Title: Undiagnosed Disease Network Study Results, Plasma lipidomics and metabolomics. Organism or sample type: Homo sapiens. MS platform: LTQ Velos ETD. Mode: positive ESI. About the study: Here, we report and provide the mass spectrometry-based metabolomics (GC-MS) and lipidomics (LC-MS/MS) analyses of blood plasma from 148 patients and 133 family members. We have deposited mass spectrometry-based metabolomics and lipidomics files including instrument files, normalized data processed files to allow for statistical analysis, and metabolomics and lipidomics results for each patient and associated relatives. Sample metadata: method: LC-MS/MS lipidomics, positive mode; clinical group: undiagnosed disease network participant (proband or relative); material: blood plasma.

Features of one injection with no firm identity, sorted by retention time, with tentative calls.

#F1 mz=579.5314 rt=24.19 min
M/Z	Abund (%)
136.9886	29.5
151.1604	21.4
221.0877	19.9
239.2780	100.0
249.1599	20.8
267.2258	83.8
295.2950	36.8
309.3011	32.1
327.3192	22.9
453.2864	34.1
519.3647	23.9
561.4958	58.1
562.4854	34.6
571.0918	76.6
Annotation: Composition C37H71O4+; not identified further. A better scan would help confirm this.

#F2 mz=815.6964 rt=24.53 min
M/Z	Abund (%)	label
184.0364	100.0	C4H11NO5P+
653.7283	4.6
797.7912	23.1
Annotation: Probably SM 42:1;O2, C47H95N2O6P, as [M+H]+. A better scan would help confirm this. Estimated probability 0.73.

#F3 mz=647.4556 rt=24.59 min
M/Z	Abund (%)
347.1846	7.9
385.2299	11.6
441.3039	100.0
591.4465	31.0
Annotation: Tentative composition C42H64O3P+. A better scan would help confirm this.

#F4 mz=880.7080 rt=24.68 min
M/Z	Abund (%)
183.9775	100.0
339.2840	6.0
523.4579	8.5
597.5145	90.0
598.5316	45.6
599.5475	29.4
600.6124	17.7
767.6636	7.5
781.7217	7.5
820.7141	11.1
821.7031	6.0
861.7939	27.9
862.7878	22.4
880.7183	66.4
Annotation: Composition C52H99NO7P+; not identified further. A better scan would help confirm this.

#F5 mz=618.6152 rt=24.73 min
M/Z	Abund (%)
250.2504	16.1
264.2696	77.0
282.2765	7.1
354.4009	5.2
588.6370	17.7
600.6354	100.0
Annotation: Tentative composition C41H80NO2+. Some main peaks are unassigned, so the spectrum may be mixed.

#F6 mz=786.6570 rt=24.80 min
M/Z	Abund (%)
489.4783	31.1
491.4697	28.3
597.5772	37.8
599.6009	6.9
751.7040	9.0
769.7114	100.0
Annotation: Composition C49H88NO6+; not identified further. A better scan would help confirm this. Some main peaks are unassigned, so the spectrum may be mixed.

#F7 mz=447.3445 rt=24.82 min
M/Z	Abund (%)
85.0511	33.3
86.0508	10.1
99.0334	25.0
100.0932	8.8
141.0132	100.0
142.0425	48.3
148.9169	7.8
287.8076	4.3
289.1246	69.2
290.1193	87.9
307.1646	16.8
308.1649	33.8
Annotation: Tentative composition C28H47O4+. A better scan would help confirm this. Some main peaks are unassigned, so the spectrum may be mixed.

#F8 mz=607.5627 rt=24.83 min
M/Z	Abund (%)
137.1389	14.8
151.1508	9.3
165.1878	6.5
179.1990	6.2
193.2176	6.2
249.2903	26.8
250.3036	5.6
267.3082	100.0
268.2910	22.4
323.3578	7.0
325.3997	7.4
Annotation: Composition C39H75O4+; not identified further. A better scan would help confirm this. Some main peaks are unassigned, so the spectrum may be mixed.

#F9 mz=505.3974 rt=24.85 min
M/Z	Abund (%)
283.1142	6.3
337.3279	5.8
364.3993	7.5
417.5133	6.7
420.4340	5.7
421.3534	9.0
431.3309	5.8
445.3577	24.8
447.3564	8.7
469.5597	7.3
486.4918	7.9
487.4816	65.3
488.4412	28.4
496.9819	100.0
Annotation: Tentative composition C30H53N2O4+. A better scan would help confirm this. Some main peaks are unassigned, so the spectrum may be mixed.

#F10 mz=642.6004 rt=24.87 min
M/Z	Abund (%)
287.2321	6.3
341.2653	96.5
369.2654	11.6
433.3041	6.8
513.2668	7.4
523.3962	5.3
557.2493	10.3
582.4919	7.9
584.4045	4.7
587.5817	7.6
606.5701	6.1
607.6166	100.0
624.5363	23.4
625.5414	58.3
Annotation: Tentative composition C39H80NO5+. A better scan would help confirm this.

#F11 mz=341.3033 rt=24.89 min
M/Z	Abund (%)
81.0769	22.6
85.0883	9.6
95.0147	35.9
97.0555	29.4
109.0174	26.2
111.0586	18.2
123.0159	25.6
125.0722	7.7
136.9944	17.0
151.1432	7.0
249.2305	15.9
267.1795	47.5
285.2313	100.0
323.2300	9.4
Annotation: Tentative composition C21H41O3+. A better scan would help confirm this. Some main peaks are unassigned, so the spectrum may be mixed.

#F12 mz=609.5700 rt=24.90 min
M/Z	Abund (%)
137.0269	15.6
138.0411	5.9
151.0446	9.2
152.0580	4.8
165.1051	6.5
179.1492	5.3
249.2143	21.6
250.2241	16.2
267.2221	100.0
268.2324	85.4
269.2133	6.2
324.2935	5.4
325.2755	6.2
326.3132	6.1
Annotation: Tentative composition C39H75O4+. The selected precursor is its M+2 isotope peak.

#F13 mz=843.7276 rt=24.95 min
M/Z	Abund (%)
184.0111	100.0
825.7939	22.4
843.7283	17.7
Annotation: Tentative composition C49H100N2O6P+. A better scan would help confirm this.

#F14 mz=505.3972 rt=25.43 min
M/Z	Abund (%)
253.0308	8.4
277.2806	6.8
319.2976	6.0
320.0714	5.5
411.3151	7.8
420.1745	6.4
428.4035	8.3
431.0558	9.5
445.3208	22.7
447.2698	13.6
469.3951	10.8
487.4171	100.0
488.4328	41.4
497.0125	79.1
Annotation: Composition C30H53N2O4+; not identified further. A better scan would help confirm this. Some main peaks are unassigned, so the spectrum may be mixed.

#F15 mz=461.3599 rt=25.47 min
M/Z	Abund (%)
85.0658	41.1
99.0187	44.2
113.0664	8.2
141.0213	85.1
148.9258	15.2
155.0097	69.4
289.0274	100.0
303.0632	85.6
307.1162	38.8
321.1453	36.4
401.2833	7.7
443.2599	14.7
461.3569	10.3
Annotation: Composition C29H49O4+; not identified further. A better scan would help confirm this. Some main peaks are unassigned, so the spectrum may be mixed.

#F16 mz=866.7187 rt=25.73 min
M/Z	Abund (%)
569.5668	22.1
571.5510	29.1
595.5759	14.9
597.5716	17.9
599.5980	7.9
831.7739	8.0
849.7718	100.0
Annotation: Tentative composition C55H96NO6+. Some main peaks are unassigned, so the spectrum may be mixed.

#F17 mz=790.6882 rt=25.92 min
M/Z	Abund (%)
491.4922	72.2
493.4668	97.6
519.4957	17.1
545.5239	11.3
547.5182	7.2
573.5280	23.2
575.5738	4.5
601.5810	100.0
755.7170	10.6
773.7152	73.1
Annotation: Composition C49H92NO6+; not identified further. A better scan would help confirm this.

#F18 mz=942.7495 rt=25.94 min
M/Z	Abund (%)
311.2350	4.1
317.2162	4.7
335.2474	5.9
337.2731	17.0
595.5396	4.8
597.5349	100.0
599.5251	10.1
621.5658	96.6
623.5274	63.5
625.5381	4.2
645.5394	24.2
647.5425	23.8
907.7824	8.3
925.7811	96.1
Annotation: Composition C61H100NO6+; not identified further. A better scan would help confirm this.

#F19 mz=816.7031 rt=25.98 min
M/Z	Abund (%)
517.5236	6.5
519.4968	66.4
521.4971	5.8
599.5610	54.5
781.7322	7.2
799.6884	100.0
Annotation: Tentative composition C51H94NO6+.

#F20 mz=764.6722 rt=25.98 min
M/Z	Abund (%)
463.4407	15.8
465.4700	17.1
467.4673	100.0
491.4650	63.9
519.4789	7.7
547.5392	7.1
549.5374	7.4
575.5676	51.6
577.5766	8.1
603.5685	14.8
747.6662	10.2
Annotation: Composition C47H90NO6+; not identified further. A better scan would help confirm this.

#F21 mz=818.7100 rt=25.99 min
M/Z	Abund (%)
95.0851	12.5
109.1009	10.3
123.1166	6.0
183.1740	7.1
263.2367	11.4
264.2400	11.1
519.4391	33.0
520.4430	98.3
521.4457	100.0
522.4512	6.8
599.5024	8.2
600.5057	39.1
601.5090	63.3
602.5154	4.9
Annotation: Tentative composition C51H94NO6+. The selected precursor is its M+2 isotope peak.

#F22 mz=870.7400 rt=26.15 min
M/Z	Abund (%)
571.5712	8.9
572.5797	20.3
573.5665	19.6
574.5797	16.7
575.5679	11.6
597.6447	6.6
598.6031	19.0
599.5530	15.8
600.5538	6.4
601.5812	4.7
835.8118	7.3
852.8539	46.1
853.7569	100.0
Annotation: Tentative composition C55H98NO6+. The selected precursor is its M+2 isotope peak.

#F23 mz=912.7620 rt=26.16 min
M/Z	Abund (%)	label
95.0850	9.5	C7H11+
109.1009	6.2	C8H13+
121.1009	6.1	C9H13+
123.1164	4.2	C9H15+
135.1166	4.9	C10H15+
263.2363	5.3	C18H31O+
265.2518	8.2	C18H33O+
601.5177	100.0	C39H69O4+
Annotation: Tentative composition C57H102NO7+.

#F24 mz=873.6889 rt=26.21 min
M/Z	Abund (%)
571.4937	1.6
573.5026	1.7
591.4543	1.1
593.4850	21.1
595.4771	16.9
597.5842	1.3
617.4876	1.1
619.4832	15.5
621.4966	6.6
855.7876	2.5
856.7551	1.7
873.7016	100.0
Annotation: Composition C55H94NaO6+; not identified further. A better scan would help confirm this.

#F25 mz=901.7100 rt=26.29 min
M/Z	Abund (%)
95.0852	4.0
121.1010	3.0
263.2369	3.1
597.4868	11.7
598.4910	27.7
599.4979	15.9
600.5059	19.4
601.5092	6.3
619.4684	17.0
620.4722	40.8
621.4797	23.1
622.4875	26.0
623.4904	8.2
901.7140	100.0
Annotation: Fragments with one fitting formula: 121.1010 C9H13+, 95.0852 C7H11+.

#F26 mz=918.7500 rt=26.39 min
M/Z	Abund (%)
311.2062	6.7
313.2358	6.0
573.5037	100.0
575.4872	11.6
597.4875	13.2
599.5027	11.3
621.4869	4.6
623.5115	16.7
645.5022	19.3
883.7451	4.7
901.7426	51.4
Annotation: Composition C59H100NO6+; not identified further. A better scan would help confirm this.

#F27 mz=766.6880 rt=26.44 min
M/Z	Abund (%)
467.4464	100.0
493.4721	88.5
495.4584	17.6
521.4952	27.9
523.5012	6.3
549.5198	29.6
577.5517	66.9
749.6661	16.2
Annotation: Tentative composition C47H92NO6+.

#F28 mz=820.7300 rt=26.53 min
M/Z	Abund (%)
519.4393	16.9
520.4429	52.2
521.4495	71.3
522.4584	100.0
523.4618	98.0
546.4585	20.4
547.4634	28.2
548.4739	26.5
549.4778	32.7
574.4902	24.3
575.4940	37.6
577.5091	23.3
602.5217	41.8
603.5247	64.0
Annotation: Unassigned.

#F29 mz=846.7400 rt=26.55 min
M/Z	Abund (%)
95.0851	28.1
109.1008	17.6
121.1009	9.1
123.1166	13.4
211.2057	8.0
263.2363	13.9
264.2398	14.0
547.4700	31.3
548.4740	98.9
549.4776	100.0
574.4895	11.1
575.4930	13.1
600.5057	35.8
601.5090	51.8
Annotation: Tentative composition C53H98NO6+. The selected precursor is its M+2 isotope peak.
